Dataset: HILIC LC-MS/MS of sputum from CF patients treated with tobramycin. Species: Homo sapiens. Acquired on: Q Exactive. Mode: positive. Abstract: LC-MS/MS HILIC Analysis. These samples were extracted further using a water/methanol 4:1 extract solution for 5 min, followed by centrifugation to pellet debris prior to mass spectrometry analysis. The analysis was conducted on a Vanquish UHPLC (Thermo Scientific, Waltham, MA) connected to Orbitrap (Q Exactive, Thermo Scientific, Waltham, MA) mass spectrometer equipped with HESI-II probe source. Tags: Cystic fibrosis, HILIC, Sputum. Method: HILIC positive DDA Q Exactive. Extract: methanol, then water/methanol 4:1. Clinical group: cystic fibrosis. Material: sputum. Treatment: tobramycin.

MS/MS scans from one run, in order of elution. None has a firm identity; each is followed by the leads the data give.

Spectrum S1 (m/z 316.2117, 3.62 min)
102.0913 100 C5H12NO+ | 316.2119 52 precursor | 123.1165 26 C9H15+ (loss of C7H15NO5) | 122.0965 13 C8H12N+ (loss of C8H18O5) | 105.0699 9 C8H9+ | 106.0863 7 C4H12NO2+ | 103.0949 5
-> C16H30NO5+; most likely C16H29NO5 as [M+H]+. No structure assigned. (p = 0.88).
Ranked candidates for C16H29NO5 [M+H]+: COC(=O)CCC(=O)OCCN1C(C)(C)CC(O)CC1(C)C 0.11 | CC1(C)CC(OC(=O)CCCC(=O)O)CC(C)(C)N1CCO (in silico) 0.03 | COC(=O)CCC(=O)OC1CC(C)(C)N(CCO)C(C)(C)C1 (in silico) 0.03 | other 0.83

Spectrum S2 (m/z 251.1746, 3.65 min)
86.0965 100 C5H12N+ (loss of C9H11NO2) | 136.0618 66 | 121.0647 59 C8H9O+ (loss of C6H14N2O) | 138.0912 43 C8H12NO+ (loss of C6H11NO) | 114.0664 32 | 251.1753 23 precursor | 234.1487 18 C14H20NO2+ (loss of NH3) | 122.0681 5 | 87.0997 5 | 117.0546 5
-> C14H23N2O2+; most likely C14H22N2O2 as [M+H]+. No structure assigned. (p = 0.71)

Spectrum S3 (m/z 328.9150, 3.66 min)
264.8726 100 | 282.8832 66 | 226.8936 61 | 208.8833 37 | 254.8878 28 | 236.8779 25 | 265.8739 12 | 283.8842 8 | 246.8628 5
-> Reads as inorganic or metal-containing ion. (p = 0.80)

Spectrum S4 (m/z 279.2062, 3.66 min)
279.2058 100 precursor | 120.0807 77 C8H10N+ (loss of C8H17NO2) | 149.0237 35 | 136.0616 10 | 194.0262 9 | 221.1545 8 C14H21O2+ (loss of C2H6N2) | 179.1065 6 C11H15O2+ (loss of C5H12N2) | 82.0141 6 | 81.0528 5
-> Ion formula probably C16H27N2O2+. A better scan would help confirm this. (p = 0.70)

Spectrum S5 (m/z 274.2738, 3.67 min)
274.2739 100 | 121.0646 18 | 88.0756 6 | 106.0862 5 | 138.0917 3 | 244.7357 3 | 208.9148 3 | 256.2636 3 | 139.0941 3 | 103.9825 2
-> The ion is C16H36NO2+.

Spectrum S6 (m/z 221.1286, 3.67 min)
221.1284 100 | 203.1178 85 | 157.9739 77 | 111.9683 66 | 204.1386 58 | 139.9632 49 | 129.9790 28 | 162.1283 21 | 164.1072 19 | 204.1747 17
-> C12H17N2O2+; most likely C12H16N2O2 as [M+H]+. No structure assigned. Some main peaks are unassigned, so the spectrum may be mixed.

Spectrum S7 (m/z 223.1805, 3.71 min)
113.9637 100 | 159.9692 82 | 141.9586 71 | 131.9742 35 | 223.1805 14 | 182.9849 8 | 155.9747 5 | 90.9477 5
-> Reads as inorganic or metal-containing ion. (p = 0.80)

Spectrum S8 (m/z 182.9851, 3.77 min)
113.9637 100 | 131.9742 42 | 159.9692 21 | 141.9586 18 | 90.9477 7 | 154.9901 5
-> Reads as inorganic or metal-containing ion. (p = 0.80)

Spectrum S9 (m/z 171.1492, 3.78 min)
100.1120 100 C6H14N+ (loss of C3H5NO) | 171.1490 33 precursor | 89.0710 21 C3H9N2O+ (loss of C6H10) | 101.1152 9 | 155.0253 6 | 148.9771 5
-> C9H19N2O+; most likely C9H18N2O as [M+H]+. No structure assigned. (p = 0.84).
Ranked candidates for C9H18N2O [M+H]+: 2-amino-N-cyclohexylpropanamide, CC(N)C(=O)NC1CCCCC1 0.11 | 1-Cyclohexyl-3-ethylurea, CCNC(=O)NC1CCCCC1 0.11 | other 0.78

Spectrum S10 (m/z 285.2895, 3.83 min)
240.2320 100 C15H30NO+ (loss of C2H7N) | 285.2898 46 precursor | 241.2356 25
-> C17H37N2O+; most likely C17H36N2O as [M+H]+. No structure assigned. (p = 0.80).
Ranked candidates for C17H36N2O [M+H]+: N-[2-(dimethylamino)ethyl]tridecanamide, CCCCCCCCCCCCC(=O)NCCN(C)C 0.22 | N-[3-(Dimethylamino)propyl]dodecanamide, CCCCCCCCCCCC(=O)NCCCN(C)C 0.18 | N-[3-(ethylamino)propyl]dodecanamide, CCCCCCCCCCCC(=O)NCCCNCC 0.06 | other 0.54

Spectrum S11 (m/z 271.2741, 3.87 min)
240.2320 100 C15H30NO+ (loss of CH5N) | 271.2743 29 precursor | 241.2354 27 | 254.2477 25 C16H32NO+ (loss of NH3) | 229.9851 20 | 230.9870 5 | 144.0452 5
-> C16H35N2O+; most likely C16H34N2O as [M+H]+. No structure assigned. (p = 0.98).
Ranked candidates for C16H34N2O [M+H]+: N-[3-(methylamino)propyl]dodecanamide, CCCCCCCCCCCC(=O)NCCCNC 0.30 | N-(3-aminopropyl)-N-methyldodecanamide, CCCCCCCCCCCC(=O)N(C)CCCN 0.07 | other 0.63

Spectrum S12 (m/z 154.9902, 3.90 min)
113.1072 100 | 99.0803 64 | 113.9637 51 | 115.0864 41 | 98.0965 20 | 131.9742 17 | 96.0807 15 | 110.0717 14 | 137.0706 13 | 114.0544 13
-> Reads as inorganic or metal-containing ion. A better scan would help confirm this. (p = 0.78)

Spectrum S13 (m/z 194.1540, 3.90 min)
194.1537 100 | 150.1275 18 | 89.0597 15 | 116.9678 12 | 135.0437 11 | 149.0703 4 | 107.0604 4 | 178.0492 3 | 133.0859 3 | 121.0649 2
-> Small ions: 150.1275 C10H16N+, 121.0649 C8H9O+. No confident formula. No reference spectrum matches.

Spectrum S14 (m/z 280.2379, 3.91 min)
280.2375 100 precursor | 263.2115 38 C16H27N2O+ (loss of NH3) | 264.2145 6 | 196.0261 4 | 212.0222 4 | 121.0843 3 | 94.9280 3 | 80.9324 3 | 185.1287 3 | 171.8199 2
-> C16H30N3O+; most likely C16H29N3O as [M+H]+. No structure assigned. A better scan would help confirm this. (p = 0.80)

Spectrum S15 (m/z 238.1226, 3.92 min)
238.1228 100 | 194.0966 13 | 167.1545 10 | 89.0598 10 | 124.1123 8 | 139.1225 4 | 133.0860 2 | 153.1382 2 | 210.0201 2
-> Small ions: 133.0860 C6H13O3+, 89.0598 C4H9O2+. No confident formula. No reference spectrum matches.

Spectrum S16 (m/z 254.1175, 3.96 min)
254.1173 100 precursor | 192.0803 28 C14H10N+ (loss of C2H6O2) | 193.0848 9 | 188.0232 3
-> Ion formula probably C16H16NO2+. (p = 0.89).
Ranked candidates for C16H15NO2 [M+H]+: 5-methyl-3,4-diphenyl-4H-1,2-oxazol-5-ol, CC1(O)ON=C(c2ccccc2)C1c1ccccc1 0.35 | 2-(1,3-benzoxazol-2-yl)-1-(4-methylphenyl)ethanol, Cc1ccc(C(O)Cc2nc3ccccc3o2)cc1 0.05 | 1-(2-aminophenyl)-3-(4-methoxyphenyl)prop-2-en-1-one, COc1ccc(C=CC(=O)c2ccccc2N)cc1 0.03 | other 0.57

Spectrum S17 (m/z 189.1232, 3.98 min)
130.0499 100 C5H8NO3+ (loss of C3H9N) | 84.0445 52 C4H6NO+ (loss of C4H11NO2) | 148.0603 20 | 172.0968 20 C8H14NO3+ (loss of NH3) | 102.0549 19 C4H8NO2+ (loss of C4H9NO) | 147.0765 11 C5H11N2O3+ (loss of C3H6) | 101.0710 4 C4H9N2O+ (loss of C4H8O2)
-> C8H17N2O3+; most likely C8H16N2O3 as [M+H]+. No structure assigned. Class: Carboxylic acids and derivatives. (p = 0.72).
Ranked candidates for C8H16N2O3 [M+H]+: propan-2-yl (2S)-2,5-diamino-5-oxopentanoate, CC(C)OC(=O)C(N)CCC(N)=O 0.17 | other 0.83

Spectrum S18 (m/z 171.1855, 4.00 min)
100.1120 100 C6H14N+ (loss of C4H9N) | 89.0710 13 | 101.1153 12 | 171.1857 6 precursor
-> C10H23N2+; most likely C10H22N2 as [M+H]+. No structure assigned. (p = 0.88)

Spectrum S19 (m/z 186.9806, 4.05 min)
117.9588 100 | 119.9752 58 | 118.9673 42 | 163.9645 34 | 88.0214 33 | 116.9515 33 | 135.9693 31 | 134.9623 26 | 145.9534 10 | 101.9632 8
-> Reads as inorganic or metal-containing ion. (p = 0.80)

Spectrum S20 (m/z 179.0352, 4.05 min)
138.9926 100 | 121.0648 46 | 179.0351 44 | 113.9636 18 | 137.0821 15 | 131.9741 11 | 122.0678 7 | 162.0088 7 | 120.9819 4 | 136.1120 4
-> Reads as iron adduct ion (FeC3H13N3O2+). (p = 0.83)

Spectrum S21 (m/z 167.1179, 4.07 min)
167.1178 100 precursor | 125.1072 8 C7H13N2+ (loss of C2H2O) | 121.0842 6 | 150.0911 4 C9H12NO+ (loss of NH3) | 139.1228 4 C8H15N2+ (loss of CO) | 98.0600 2 C5H8NO+ (loss of C4H7N) | 126.1277 2 | 120.0806 2 C8H10N+ (loss of CH5NO) | 153.1386 1 | 125.0710 1 C6H9N2O+ (loss of C3H6)
-> C9H15N2O+; most likely C9H14N2O as [M+H]+. No structure assigned. (p = 0.72)

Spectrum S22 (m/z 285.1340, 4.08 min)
285.1340 100 precursor | 110.0712 33 C5H8N3+ (loss of C10H9NO2) | 240.2322 24 | 212.1176 22 C13H14N3+ (loss of C2H3NO2) | 86.0965 9 C5H12N+ (loss of C10H5N3O2) | 120.0814 7 C8H10N+ (loss of C7H7N3O2) | 269.1614 7 | 177.1038 6 | 91.0390 5
-> [M+H]+ of C15H16N4O2; a weak lead is CYCLO(-HIS-PHE), O=C1NC(Cc2cnc[nH]2)C(=O)NC1Cc1ccccc1 or something close to it. Class: Carboxylic acids and derivatives. A better scan would help confirm this. (p = 0.54).
Ranked candidates: CYCLO(-HIS-PHE), O=C1NC(Cc2cnc[nH]2)C(=O)NC1Cc1ccccc1 as [M+H]+ 0.54 | Phe-his, NC(Cc1ccccc1)C(=O)NC(Cc1cnc[nH]1)C(=O)O as [M+H-H2O]+ 0.06 | other 0.40

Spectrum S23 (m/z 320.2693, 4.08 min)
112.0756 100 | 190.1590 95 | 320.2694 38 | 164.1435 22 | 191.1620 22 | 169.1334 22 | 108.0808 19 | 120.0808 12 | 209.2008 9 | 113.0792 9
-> Formula candidates: C19H34N3O+ (82% of fragment height). The first would be C19H33N3O as [M+H]+. Under C19H34N3O+: fragments: 209.2008 C13H25N2+, 190.1590 C13H20N+, 169.1334 C9H17N2O+, 164.1435 C11H18N+, 120.0808 C8H10N+, 112.0756 C6H10NO+, 108.0808 C7H10N+. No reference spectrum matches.

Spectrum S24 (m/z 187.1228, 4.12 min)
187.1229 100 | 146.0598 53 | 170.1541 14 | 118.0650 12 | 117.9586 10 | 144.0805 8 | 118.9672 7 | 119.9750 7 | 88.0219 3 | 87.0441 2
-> The ion is C12H15N2+. A better scan would help confirm this.

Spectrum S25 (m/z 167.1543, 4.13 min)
167.1542 100 precursor | 125.1074 3 C7H13N2+ (loss of C3H6) | 139.1228 3 C8H15N2+ (loss of C2H4) | 121.0841 2 | 126.1279 1 C8H16N+ (loss of C2H3N) | 150.0909 1 | 120.0807 1 | 149.1074 1 | 153.1383 1 C9H17N2+ (loss of CH2) | 138.1151 1
-> Ion formula probably C10H19N2+. (p = 0.79)

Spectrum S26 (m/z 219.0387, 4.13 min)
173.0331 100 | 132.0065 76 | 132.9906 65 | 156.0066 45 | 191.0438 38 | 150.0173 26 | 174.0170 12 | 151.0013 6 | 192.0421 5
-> Precursor loses CO to 191.0438, CH3NO to 174.0170, CH2O2 to 173.0331. No confident formula. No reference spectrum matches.

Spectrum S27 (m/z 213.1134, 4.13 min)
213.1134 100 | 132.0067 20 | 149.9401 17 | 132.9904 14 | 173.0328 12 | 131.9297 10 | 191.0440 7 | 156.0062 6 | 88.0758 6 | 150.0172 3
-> Reads as inorganic or metal-containing ion. A better scan would help confirm this. (p = 0.78)

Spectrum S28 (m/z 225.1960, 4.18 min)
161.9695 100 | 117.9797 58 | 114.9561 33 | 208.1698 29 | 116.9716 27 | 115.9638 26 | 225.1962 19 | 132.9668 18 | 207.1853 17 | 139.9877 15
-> The ion is C13H25N2O+. This ion alone may not settle the call. Some main peaks are unassigned, so the spectrum may be mixed.

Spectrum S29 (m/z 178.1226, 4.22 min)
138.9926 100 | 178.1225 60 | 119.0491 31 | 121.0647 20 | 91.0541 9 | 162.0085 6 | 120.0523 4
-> Ion formula probably C11H16NO+.

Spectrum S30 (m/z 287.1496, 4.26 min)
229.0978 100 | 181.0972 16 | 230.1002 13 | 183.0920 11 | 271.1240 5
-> Formula candidates: C15H19N4O2+ (63% of fragment height). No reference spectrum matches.
